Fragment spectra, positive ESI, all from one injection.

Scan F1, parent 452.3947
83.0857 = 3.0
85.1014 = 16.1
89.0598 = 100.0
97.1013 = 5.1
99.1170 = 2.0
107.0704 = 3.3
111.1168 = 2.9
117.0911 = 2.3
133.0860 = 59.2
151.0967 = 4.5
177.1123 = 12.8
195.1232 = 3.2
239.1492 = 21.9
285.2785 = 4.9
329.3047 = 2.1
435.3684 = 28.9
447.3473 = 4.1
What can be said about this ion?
Tentatively CCCCCCCCCCCCCCOCCOCCOCCOCCOCCO or a related isomer (C24H50O6, [M+NH4]+). Likely class: Organooxygen compounds. Estimated probability 0.54. tR 681 s.
Annotated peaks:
- m/z 435.3684 C24H51O6+ (NH3 lost)
- m/z 239.1492 C10H23O6+
- m/z 151.0967 C6H15O4+
- m/z 97.1013 C7H13+
- m/z 85.1014 C6H13+
Chance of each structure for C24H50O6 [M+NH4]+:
- 0.54 CCCCCCCCCCCCCCOCCOCCOCCOCCOCCO
- 0.46 none of these

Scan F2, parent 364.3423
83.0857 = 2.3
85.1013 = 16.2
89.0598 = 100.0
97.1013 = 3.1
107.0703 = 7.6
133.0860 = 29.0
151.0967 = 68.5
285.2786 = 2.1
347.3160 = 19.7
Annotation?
Tentatively 2-[2-(2-tetradecoxyethoxy)ethoxy]ethanol, CCCCCCCCCCCCCCOCCOCCOCCO or a related isomer (C20H42O4, [M+NH4]+). Likely class: Organooxygen compounds. Estimated probability 0.61. tR 681 s.
Annotated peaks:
- m/z 347.3160 C20H43O4+ (NH3 lost)
- m/z 151.0967 C6H15O4+
- m/z 107.0703 C4H11O3+
- m/z 85.1013 C6H13+
Chance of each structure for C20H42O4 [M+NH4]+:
- 0.61 2-[2-(2-tetradecoxyethoxy)ethoxy]ethanol, CCCCCCCCCCCCCCOCCOCCOCCO
- 0.39 none of these

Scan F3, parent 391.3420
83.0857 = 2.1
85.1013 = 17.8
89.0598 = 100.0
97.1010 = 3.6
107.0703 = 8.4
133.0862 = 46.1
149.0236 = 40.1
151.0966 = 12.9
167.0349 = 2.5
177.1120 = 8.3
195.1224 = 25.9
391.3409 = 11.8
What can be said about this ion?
[M+H]+ of C22H46O5; probably 2-[2-[2-(2-tetradecoxyethoxy)ethoxy]ethoxy]ethanol, CCCCCCCCCCCCCCOCCOCCOCCOCCO or a near isomer. Likely class: Organooxygen compounds. Estimated probability 0.71. tR 682 s.
Annotated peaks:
- m/z 391.3409 C22H47O5+ precursor
- m/z 195.1224 C8H19O5+
- m/z 151.0966 C6H15O4+
- m/z 107.0703 C4H11O3+
- m/z 85.1013 C6H13+
Chance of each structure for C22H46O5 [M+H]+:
- 0.71 2-[2-[2-(2-tetradecoxyethoxy)ethoxy]ethoxy]ethanol, CCCCCCCCCCCCCCOCCOCCOCCOCCO
- 0.29 none of these

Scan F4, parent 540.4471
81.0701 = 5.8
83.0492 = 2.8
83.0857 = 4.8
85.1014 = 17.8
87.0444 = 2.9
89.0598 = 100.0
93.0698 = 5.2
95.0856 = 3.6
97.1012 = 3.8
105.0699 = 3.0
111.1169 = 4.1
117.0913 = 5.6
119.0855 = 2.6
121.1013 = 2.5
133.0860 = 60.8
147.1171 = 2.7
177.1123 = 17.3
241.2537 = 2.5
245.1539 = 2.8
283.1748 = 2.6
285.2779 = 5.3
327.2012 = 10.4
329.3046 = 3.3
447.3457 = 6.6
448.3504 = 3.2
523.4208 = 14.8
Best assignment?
Tentatively CCCCCCCCCCCCCCOCCOCCOCCOCCOCCOCCOCCO or a related isomer (C28H58O8, [M+NH4]+). Likely class: Organooxygen compounds. Estimated probability 0.51. tR 679 s.
Annotated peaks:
- m/z 523.4208 C28H59O8+ (NH3 lost)
- m/z 327.2012 C14H31O8+
- m/z 285.2779 C18H37O2+
- m/z 117.0913 C6H13O2+
- m/z 111.1169 C8H15+
- m/z 93.0698 C7H9+
- m/z 85.1014 C6H13+
- m/z 83.0857 C6H11+
- m/z 81.0701 C6H9+
Chance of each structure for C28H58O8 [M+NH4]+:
- 0.51 CCCCCCCCCCCCCCOCCOCCOCCOCCOCCOCCOCCO
- 0.49 none of these

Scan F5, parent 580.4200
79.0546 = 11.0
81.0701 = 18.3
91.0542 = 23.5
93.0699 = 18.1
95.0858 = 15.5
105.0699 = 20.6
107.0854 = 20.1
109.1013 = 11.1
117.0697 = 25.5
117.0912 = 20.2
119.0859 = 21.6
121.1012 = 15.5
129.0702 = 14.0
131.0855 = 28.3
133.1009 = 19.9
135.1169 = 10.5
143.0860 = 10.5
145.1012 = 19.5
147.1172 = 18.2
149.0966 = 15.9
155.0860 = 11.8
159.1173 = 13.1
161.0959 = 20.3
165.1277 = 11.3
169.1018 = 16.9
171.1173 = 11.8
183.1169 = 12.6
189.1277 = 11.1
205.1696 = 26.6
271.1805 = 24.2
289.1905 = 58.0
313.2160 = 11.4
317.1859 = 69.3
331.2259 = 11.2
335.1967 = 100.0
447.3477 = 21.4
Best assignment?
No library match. Formula: undetermined. Small ions: 171.1173 C13H15+, 169.1018 C13H13+, 165.1277 C11H17O+, 159.1173 C12H15+, 155.0860 C12H11+, 149.0966 C10H13O+, 147.1172 C11H15+, 145.1012 C11H13+, 143.0860 C11H11+, 135.1169 C10H15+, 133.1009 C10H13+, 131.0855 C10H11+, 129.0702 C10H9+, 121.1012 C9H13+, 119.0859 C9H11+, 117.0912 C6H13O2+, 117.0697 C9H9+, 109.1013 C8H13+, 107.0854 C8H11+, 105.0699 C8H9+, 95.0858 C7H11+, 93.0699 C7H9+, 91.0542 C7H7+, 81.0701 C6H9+, 79.0546 C6H7+. tR 673 s.

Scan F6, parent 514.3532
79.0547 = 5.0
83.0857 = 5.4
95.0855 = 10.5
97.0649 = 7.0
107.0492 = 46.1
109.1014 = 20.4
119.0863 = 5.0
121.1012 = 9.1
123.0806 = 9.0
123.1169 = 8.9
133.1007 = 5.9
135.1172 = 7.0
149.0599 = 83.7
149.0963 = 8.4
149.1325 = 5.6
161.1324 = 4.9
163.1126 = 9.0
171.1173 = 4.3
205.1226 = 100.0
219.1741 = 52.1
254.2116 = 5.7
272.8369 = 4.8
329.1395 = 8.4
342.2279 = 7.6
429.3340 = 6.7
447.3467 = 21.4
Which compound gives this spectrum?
Ion C31H48NO5+, likely [M+NH4]+ of C31H44O5; structure open. Estimated probability 0.84. tR 671 s.
Annotated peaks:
- m/z 447.3467 C28H47O4+ (C3HNO lost)
- m/z 342.2279 C18H32NO5+
- m/z 329.1395 C19H21O5+
- m/z 254.2116 C15H28NO2+
- m/z 219.1741 C15H23O+
- m/z 205.1226 C13H17O2+
- m/z 171.1173 C13H15+
- m/z 163.1126 C11H15O+
- m/z 161.1324 C12H17+
- m/z 149.1325 C11H17+
- m/z 149.0963 C10H13O+
- m/z 149.0599 C9H9O2+
- m/z 135.1172 C10H15+
- m/z 133.1007 C10H13+
- m/z 123.1169 C9H15+
- m/z 123.0806 C8H11O+
- m/z 121.1012 C9H13+
- m/z 119.0863 C9H11+
- m/z 109.1014 C8H13+
- m/z 107.0492 C7H7O+
- m/z 97.0649 C6H9O+
- m/z 95.0855 C7H11+
- m/z 83.0857 C6H11+
- m/z 79.0547 C6H7+
Chance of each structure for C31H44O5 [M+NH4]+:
- 0.14 Cc1cc(CCC(=O)O)cc(C(C)(C)C)c1OC(=O)CCc1cc(C(C)(C)C)c(O)c(C(C)(C)C)c1
- 0.86 none of these

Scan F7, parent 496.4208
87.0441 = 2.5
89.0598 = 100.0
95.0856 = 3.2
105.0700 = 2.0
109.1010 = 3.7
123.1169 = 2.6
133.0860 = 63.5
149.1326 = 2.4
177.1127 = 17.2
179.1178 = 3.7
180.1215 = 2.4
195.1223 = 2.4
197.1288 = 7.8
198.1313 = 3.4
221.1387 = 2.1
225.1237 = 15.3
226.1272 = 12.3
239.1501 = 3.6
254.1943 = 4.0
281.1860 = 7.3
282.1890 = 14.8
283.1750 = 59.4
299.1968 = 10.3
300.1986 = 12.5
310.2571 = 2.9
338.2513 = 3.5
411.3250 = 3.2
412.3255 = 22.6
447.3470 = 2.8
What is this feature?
Tentatively 3,6,9,12,15,18-Hexaoxadotriacontan-1-ol, CCCCCCCCCCCCCCOCCOCCOCCOCCOCCOCCO or a related isomer (C26H54O7, [M+NH4]+). Likely class: Organooxygen compounds. A better scan would help confirm this. Estimated probability 0.52. tR 676 s.
Annotated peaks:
- m/z 283.1750 C12H27O7+
Chance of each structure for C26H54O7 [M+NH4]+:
- 0.26 3,6,9,12,15,18-Hexaoxadotriacontan-1-ol, CCCCCCCCCCCCCCOCCOCCOCCOCCOCCOCCO
- 0.04 CCCCCCCCCCCCOCCOCCOCCOCCOCC(C)OCC(C)O (in silico)
- 0.70 none of these

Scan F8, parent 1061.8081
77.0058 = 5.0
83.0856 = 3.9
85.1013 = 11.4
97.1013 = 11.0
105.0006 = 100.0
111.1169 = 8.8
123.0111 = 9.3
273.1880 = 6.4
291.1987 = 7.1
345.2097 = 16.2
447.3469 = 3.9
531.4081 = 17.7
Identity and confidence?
Tentative composition C60H117O10S2+. Estimated probability 0.58. tR 674 s.
Annotated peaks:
- m/z 345.2097 C18H33O4S+
- m/z 291.1987 C15H31O3S+
- m/z 273.1880 C15H29O2S+
- m/z 123.0111 C3H7O3S+
- m/z 111.1169 C8H15+
- m/z 105.0006 C3H5O2S+
- m/z 97.1013 C7H13+
- m/z 85.1013 C6H13+
- m/z 77.0058 C2H5OS+
Chance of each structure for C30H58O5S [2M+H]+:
- 0.30 Didodecyl 3,3'-sulphinylbispropionate, CCCCCCCCCCCCOC(=O)CC[S+]([O-])CCC(=O)OCCCCCCCCCCCC
- 0.70 none of these

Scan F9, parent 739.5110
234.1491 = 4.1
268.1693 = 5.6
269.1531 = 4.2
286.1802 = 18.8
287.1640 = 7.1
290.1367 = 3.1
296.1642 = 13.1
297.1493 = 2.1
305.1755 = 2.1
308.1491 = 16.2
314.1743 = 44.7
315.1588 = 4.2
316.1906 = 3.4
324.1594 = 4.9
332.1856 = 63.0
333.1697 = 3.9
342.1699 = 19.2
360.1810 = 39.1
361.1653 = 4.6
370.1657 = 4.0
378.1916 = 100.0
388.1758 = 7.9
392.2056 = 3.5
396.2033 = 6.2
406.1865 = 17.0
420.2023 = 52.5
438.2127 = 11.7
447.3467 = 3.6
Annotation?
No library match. Ranked ion formulas (unconfirmed): C40H71N2O10+ (score 0.37, explains 91%). tR 680 s.

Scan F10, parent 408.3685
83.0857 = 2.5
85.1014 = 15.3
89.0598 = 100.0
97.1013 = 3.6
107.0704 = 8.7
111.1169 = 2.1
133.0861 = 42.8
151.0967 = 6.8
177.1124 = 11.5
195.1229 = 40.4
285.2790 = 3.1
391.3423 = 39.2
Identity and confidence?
Tentatively 2-[2-[2-(2-tetradecoxyethoxy)ethoxy]ethoxy]ethanol, CCCCCCCCCCCCCCOCCOCCOCCOCCO or a related isomer (C22H46O5, [M+NH4]+). Likely class: Organooxygen compounds. Estimated probability 0.69. tR 681 s.
Annotated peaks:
- m/z 391.3423 C22H47O5+ (NH3 lost)
- m/z 195.1229 C8H19O5+
- m/z 151.0967 C6H15O4+
- m/z 107.0704 C4H11O3+
- m/z 85.1014 C6H13+
Chance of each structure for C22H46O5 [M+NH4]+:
- 0.69 2-[2-[2-(2-tetradecoxyethoxy)ethoxy]ethoxy]ethanol, CCCCCCCCCCCCCCOCCOCCOCCOCCO
- 0.31 none of these

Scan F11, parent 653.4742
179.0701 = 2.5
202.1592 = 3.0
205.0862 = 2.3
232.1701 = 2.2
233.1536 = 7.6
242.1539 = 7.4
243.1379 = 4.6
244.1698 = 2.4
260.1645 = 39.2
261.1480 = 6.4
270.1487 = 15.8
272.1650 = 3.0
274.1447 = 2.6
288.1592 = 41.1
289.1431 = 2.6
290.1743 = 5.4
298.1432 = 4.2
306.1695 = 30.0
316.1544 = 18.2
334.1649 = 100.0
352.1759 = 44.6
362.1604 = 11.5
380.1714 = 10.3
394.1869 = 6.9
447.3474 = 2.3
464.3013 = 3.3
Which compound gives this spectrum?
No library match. Ranked ion formulas (unconfirmed): C36H65N2O8+ (score 0.53, explains 87%). If C36H65N2O8+: fragment formulas: 352.1759 C18H26NO6+, 334.1649 C18H24NO5+, 316.1544 C18H22NO4+, 306.1695 C17H24NO4+, 298.1432 C18H20NO3+, 290.1743 C17H24NO3+, 288.1592 C17H22NO3+, 270.1487 C17H20NO2+, 261.1480 C16H21O3+, 260.1645 C16H22NO2+, 243.1379 C16H19O2+, 242.1539 C16H20NO+, 233.1536 C15H21O2+. tR 681 s.

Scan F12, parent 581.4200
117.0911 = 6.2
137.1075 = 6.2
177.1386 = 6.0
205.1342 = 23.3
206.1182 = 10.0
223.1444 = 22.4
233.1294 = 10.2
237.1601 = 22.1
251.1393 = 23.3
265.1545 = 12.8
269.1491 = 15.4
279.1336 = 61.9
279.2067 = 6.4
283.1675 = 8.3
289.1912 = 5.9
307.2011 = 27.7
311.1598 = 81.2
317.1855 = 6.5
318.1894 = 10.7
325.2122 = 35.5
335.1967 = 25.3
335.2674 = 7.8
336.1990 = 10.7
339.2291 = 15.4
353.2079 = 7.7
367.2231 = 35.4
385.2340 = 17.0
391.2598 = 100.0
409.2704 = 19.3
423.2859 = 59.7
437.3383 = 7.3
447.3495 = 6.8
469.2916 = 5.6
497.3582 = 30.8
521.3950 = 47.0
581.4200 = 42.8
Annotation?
Tentative composition C32H62NaO5S+. Another ion of the same compound would help confirm this. tR 672 s.

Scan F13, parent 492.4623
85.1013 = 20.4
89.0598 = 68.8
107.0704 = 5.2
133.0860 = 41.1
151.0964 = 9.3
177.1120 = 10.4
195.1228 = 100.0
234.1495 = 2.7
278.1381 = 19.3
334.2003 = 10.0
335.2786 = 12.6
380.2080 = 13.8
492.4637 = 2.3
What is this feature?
Tentative composition C28H62NO5+. Likely class: Organooxygen compounds. Estimated probability 0.68. tR 676 s.
Annotated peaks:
- m/z 492.4637 C28H62NO5+ precursor
- m/z 335.2786 C18H39O5+
- m/z 195.1228 C8H19O5+
- m/z 151.0964 C6H15O4+
- m/z 107.0704 C4H11O3+
- m/z 85.1013 C6H13+
Chance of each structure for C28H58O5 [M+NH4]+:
- 0.27 1-[2-[2-[2-(2-decoxyethoxy)ethoxy]ethoxy]ethoxy]decane, CCCCCCCCCCOCCOCCOCCOCCOCCCCCCCCCC
- 0.73 none of these

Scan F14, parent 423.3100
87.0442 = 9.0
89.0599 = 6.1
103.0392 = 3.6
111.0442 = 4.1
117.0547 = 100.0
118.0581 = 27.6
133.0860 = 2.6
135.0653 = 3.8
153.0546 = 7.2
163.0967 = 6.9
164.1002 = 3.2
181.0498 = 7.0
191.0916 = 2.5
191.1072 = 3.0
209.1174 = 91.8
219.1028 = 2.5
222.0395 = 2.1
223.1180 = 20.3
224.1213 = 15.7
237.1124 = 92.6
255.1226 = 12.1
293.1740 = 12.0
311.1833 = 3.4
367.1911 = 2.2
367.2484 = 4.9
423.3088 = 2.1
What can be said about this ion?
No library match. Ranked ion formulas (unconfirmed): C25H43O5+ (score 0.48, explains 77%). Small ions: 153.0546 C8H9O3+, 117.0547 C5H9O3+, 89.0599 C4H9O2+, 87.0442 C4H7O2+. tR 677 s.

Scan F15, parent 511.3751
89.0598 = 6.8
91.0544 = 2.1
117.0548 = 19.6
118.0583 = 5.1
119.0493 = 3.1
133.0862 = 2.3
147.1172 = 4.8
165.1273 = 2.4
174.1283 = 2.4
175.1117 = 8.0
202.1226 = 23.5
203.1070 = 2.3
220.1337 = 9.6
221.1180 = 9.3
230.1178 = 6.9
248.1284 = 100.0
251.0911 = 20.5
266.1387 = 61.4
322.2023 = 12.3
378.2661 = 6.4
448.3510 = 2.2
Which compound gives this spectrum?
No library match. Ranked ion formulas (unconfirmed): C28H51N2O6+ (score 0.55, explains 97%). If C28H51N2O6+: peaks explained: 322.2023 C18H28NO4+, 266.1387 C14H20NO4+, 251.0911 C13H15O5+, 248.1284 C14H18NO3+, 230.1178 C14H16NO2+, 221.1180 C13H17O3+, 220.1337 C13H18NO2+, 202.1226 C13H16NO+, 175.1117 C12H15O+, 147.1172 C11H15+, 117.0548 C5H9O3+. tR 675 s.

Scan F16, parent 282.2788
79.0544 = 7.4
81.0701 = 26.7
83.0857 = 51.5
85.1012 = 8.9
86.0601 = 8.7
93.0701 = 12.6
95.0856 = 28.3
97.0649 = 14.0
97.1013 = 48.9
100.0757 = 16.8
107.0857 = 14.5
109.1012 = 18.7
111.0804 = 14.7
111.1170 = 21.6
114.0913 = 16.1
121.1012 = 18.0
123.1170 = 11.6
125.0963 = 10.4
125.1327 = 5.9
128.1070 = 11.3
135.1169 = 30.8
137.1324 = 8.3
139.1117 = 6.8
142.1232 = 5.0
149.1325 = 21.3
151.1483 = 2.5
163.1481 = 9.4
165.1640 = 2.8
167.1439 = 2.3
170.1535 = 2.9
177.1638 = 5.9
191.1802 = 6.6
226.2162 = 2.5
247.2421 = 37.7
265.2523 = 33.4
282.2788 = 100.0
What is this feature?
Tentatively the lipid FA 18:1 amide (C18H35NO, [M+H]+). Estimated probability 0.52. tR 673 s.
Annotated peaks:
- m/z 282.2788 C18H36NO+ precursor
- m/z 265.2523 C18H33O+ (NH3 lost)
- m/z 247.2421 C18H31+ (H2O + NH3 lost)
- m/z 226.2162 C14H28NO+ (C4H8 lost)
- m/z 170.1535 C10H20NO+
- m/z 167.1439 C11H19O+
- m/z 165.1640 C12H21+
- m/z 151.1483 C11H19+
- m/z 149.1325 C11H17+
- m/z 142.1232 C8H16NO+
- m/z 139.1117 C9H15O+
- m/z 137.1324 C10H17+
- m/z 135.1169 C10H15+
- m/z 128.1070 C7H14NO+
- m/z 125.1327 C9H17+
- m/z 125.0963 C8H13O+
- m/z 123.1170 C9H15+
- m/z 121.1012 C9H13+
- m/z 114.0913 C6H12NO+
- m/z 111.1170 C8H15+
- m/z 111.0804 C7H11O+
- m/z 109.1012 C8H13+
- m/z 107.0857 C8H11+
- m/z 100.0757 C5H10NO+
- m/z 97.1013 C7H13+
- m/z 97.0649 C6H9O+
- m/z 95.0856 C7H11+
- m/z 93.0701 C7H9+
- m/z 86.0601 C4H8NO+
- m/z 85.1012 C6H13+
- m/z 83.0857 C6H11+
- m/z 81.0701 C6H9+
- m/z 79.0544 C6H7+

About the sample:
Organism: Pseudo-nitzschia delicatissima
Instrument: Q-Exactive
Preparation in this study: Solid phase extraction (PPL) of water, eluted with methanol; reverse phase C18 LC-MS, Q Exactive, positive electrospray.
Run details: material: culture dissolved organic matter; extract: filtered (DOM)
Dataset: Pseudonitzschia Metabolomes
Tags: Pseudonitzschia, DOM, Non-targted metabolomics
